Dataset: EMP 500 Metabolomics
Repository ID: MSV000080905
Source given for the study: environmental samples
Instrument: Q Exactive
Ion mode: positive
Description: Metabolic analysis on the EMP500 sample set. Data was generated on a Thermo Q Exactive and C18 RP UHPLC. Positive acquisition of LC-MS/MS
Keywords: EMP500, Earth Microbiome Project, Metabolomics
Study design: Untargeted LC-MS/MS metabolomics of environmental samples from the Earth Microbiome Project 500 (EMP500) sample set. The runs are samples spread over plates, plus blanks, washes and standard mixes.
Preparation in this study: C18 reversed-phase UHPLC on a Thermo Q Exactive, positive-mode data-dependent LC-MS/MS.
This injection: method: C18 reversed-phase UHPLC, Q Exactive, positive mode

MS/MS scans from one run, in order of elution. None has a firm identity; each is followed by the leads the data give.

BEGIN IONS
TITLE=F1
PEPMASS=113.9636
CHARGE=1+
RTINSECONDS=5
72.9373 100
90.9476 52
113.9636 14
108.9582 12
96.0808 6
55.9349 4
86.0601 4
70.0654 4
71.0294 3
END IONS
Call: Likely iron adduct ion: FeC2H4NO+. Confidence 0.97.

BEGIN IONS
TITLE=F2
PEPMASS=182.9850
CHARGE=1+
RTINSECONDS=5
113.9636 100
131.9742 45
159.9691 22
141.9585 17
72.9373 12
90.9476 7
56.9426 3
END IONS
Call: Likely inorganic or metal-containing ion. Confidence 0.80.

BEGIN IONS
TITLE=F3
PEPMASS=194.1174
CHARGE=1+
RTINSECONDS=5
194.1174 100 precursor
135.0439 54 C8H7O2+ (loss of C3H9N)
89.0597 25
58.0655 15 C3H8N+
133.0859 6
170.9727 4
107.0491 3 C7H7O+ (loss of C4H9NO)
87.0441 3 C4H7O2+
141.9707 2
73.0287 2
END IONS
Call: Best ion formula, uncertain: C11H16NO2+. Confidence 0.66.
Possible structures for C11H16NO2 [M]+ (probability): (3-carboxyphenyl)methyl-trimethylazanium, C[N+](C)(C)Cc1cccc(C(=O)O)c1, p=0.47; (4-carboxyphenyl)methyl-trimethylazanium, C[N+](C)(C)Cc1ccc(C(=O)O)cc1, p=0.05; none of these, p=0.48

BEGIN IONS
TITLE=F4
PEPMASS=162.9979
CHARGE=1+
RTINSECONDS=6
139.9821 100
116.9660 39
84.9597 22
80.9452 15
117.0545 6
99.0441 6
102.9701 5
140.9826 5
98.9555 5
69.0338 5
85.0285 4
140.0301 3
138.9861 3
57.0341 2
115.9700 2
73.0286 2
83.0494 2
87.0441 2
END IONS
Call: Likely inorganic or metal-containing ion. A better scan would help confirm this. Confidence 0.78.

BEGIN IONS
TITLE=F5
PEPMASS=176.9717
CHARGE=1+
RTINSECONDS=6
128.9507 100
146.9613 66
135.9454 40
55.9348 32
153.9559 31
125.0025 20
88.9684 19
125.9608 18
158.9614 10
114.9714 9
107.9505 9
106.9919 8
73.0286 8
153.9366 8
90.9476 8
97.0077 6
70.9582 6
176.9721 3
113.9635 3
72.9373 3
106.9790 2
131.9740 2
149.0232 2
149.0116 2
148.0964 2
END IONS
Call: Likely inorganic or metal-containing ion. Confidence 0.80.

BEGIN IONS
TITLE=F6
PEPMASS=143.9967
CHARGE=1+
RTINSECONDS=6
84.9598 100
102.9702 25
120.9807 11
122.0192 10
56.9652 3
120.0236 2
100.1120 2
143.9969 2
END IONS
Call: Likely inorganic or metal-containing ion. Confidence 0.80.

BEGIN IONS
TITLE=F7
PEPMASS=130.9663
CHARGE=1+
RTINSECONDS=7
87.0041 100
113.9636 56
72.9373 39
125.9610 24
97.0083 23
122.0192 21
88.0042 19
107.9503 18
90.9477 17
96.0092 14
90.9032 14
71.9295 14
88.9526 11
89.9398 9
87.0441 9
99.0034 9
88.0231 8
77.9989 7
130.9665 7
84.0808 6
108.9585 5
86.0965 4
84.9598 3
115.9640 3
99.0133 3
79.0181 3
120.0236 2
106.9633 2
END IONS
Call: Likely iron adduct ion: FeC2H5NO2+. Confidence 0.97.

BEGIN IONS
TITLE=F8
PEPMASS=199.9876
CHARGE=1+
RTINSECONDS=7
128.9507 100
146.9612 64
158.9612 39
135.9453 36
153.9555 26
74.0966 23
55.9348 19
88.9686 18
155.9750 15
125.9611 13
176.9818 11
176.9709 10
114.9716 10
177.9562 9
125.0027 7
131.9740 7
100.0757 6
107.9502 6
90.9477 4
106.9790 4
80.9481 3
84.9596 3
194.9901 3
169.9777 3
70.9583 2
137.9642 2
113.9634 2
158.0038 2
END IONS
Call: Likely inorganic or metal-containing ion. Confidence 0.80.

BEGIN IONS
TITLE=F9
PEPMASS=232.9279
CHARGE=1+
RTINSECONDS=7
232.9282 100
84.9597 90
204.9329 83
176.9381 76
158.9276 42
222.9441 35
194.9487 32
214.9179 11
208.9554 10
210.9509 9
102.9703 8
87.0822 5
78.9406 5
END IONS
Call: Likely inorganic or metal-containing ion. Confidence 0.80.

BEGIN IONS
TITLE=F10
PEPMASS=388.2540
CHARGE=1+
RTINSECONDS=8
89.0597 100 C4H9O2+
133.0860 71 C6H13O3+
177.1121 22 C8H17O4+
371.2276 18 C16H35O9+ (loss of NH3)
80.9481 6
87.0441 5 C4H7O2+
219.1328 4
196.1325 4 C11H18NO2+
136.1376 4
END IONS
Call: Likely Octaethylene glycol, OCCOCCOCCOCCOCCOCCOCCOCCO (C16H34O9, [M+NH4]+). Likely class: Organooxygen compounds. Confidence 0.89.
Possible structures for C16H34O9 [M+NH4]+ (probability): Octaethylene glycol, OCCOCCOCCOCCOCCOCCOCCOCCO, p=0.89; none of these, p=0.11

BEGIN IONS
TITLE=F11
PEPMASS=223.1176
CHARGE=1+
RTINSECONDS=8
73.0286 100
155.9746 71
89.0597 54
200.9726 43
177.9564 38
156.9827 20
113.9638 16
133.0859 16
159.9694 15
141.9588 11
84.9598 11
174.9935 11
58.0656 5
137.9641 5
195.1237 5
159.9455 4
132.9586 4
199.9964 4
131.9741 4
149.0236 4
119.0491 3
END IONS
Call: Likely 2-[2-[2-(2-hydroxyethoxy)ethoxy]ethoxy]ethyl formate, O=COCCOCCOCCOCCO (C9H18O6, [M+H]+). Much of the strong signal is not assigned to this ion.

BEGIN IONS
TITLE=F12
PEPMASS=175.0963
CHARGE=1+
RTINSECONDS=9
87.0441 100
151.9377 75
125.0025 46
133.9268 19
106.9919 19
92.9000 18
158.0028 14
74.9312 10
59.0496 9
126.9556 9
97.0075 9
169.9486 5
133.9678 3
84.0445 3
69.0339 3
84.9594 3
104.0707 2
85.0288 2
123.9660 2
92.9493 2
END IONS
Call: Composition C8H15O4+; not identified further. A better scan would help confirm this. Much of the strong signal is not assigned to this ion.

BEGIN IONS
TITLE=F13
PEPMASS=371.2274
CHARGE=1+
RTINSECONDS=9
89.0598 100 C4H9O2+
91.0574 65
133.0859 51 C6H13O3+
285.0097 22
73.0288 16 C3H5O2+
355.0695 15
177.1119 13 C8H17O4+
73.0470 12
327.2010 10 C14H31O8+ (loss of C2H4O)
87.0440 9 C4H7O2+
268.9788 5
303.0194 5
167.0562 3
286.0095 3
252.2122 2
63.9713 2
END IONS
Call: Likely Octaethylene glycol, OCCOCCOCCOCCOCCOCCOCCOCCO or a close isomer (C16H34O9, [M+H]+). Likely class: Organooxygen compounds. Confidence 0.87.
Possible structures for C16H34O9 [M+H]+ (probability): Octaethylene glycol, OCCOCCOCCOCCOCCOCCOCCOCCO, p=0.44; none of these, p=0.56

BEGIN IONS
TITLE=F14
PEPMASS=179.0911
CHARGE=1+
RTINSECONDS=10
73.0286 100 C3H5O2+
155.9747 37
119.0493 18
85.0286 13 C4H5O2+ (loss of C3H10O3)
127.0388 6 C6H7O3+ (loss of CH8O2)
89.0599 5 C4H9O2+ (loss of C3H6O3)
155.9333 4
132.9585 4
174.9846 4
91.0543 4
145.0496 4
105.0337 4
58.0657 3
102.9484 3
142.9673 3
141.9595 3
132.9689 3
128.9506 3
147.0434 3
150.0192 3
55.0185 2
END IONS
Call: Best ion formula, uncertain: C7H15O5+. Confidence 0.66.
Possible structures for C7H14O5 [M+H]+ (probability): 2-ethoxyoxane-3,4,5-triol, CCOC1OCC(O)C(O)C1O, p=0.14; OCCOCCOC1OCCO1 (in silico), p=0.07; 2-[2-(2-hydroxyethoxy)ethoxy]ethyl formate, O=COCCOCCOCCO, p=0.04; 4-(1,3-dioxolan-2-yl)butane-1,2,3-triol, OCC(O)C(O)CC1OCCO1, p=0.04; none of these, p=0.71

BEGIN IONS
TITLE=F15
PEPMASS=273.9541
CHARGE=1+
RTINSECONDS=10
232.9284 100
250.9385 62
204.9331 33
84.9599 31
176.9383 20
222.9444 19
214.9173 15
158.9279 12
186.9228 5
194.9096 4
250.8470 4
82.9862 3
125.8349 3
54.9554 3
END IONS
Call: Likely inorganic or metal-containing ion. Confidence 0.80.

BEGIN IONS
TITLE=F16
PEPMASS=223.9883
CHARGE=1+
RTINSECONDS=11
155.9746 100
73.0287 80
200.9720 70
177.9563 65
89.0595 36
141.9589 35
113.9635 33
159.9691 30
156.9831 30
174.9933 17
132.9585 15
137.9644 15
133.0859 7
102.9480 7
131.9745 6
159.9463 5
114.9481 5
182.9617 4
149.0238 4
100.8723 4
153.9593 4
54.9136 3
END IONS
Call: Likely inorganic or metal-containing ion. Confidence 0.80.

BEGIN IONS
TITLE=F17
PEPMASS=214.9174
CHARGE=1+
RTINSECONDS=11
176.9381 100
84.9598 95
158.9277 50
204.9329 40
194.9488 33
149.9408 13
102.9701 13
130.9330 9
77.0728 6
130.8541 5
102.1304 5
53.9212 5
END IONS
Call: Likely inorganic or metal-containing ion. Confidence 0.80.

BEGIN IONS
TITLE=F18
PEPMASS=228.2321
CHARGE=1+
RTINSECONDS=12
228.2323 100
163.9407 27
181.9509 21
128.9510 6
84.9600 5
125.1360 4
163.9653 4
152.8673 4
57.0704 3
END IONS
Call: Likely inorganic or metal-containing ion. Confidence 0.80.

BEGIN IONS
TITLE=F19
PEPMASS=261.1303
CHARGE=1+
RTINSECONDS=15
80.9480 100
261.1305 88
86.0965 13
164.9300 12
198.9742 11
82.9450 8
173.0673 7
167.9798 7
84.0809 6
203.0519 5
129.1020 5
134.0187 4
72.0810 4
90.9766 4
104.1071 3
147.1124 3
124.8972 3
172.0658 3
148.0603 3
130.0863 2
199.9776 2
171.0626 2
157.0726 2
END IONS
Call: Likely inorganic or metal-containing ion. A better scan would help confirm this. Confidence 0.78.
